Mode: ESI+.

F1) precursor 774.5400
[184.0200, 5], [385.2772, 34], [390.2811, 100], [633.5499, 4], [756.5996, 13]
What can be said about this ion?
Best ion formula, uncertain: C45H77NO7P+. This scan alone may not settle the call. Retention time: 41.4 min.

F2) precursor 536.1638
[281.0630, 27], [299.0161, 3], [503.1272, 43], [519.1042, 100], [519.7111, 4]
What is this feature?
Reads as siloxane background ion. This scan alone may not settle the call. (p = 0.93). Retention time: 40.8 min.

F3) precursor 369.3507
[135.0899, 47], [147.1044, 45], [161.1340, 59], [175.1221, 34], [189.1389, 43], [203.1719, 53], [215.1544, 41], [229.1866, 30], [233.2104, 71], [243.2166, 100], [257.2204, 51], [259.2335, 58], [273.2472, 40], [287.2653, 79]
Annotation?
Best ion formula, uncertain: C27H45+. This scan alone may not settle the call. Much of the strong signal is not assigned to this ion. Retention time: 40.0 min.

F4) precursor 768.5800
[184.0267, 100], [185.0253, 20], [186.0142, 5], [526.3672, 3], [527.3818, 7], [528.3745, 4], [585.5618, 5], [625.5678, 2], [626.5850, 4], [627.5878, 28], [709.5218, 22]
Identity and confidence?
Best ion formula, uncertain: C44H81NO7P+. The selected precursor is its M+2 isotope peak. Retention time: 40.8 min.

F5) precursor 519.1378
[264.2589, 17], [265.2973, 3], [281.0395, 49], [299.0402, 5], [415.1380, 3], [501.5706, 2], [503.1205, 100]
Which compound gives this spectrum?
Reads as siloxane background ion. This scan alone may not settle the call. (p = 0.93). Retention time: 41.4 min.

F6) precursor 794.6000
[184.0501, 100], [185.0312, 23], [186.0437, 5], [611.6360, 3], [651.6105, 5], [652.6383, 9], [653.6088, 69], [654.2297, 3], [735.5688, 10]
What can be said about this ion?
Tentatively the lipid PC 38:3 (C46H86NO8P, [M+H-H2O]+). (p = 0.63). Retention time: 40.2 min.

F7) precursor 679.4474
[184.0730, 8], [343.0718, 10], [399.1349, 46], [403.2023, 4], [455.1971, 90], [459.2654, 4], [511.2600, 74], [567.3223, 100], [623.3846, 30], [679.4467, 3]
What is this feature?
Ion C42H64O5P+, likely [M+H]+ of C42H63O5P; structure open. Class: Organic phosphoric acids and derivatives. (p = 0.80). Retention time: 40.8 min.

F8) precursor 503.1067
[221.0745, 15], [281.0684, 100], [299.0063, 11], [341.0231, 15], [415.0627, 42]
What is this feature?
Reads as siloxane background ion. This scan alone may not settle the call. (p = 0.93). Retention time: 41.3 min.

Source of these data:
Species: Homo sapiens
Instrument: LTQ Orbitrap Velos
Preparation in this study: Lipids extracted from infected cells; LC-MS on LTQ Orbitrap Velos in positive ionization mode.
Sample metadata: dose: MOI 5; method: lipidomics, positive ionization, LTQ Orbitrap Velos; strain: 2B4; time: 72 h post-infection; treatment: icSARS-CoV infection; material: cells
Project: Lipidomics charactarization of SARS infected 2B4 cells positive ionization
Keywords: proteomics
Accession: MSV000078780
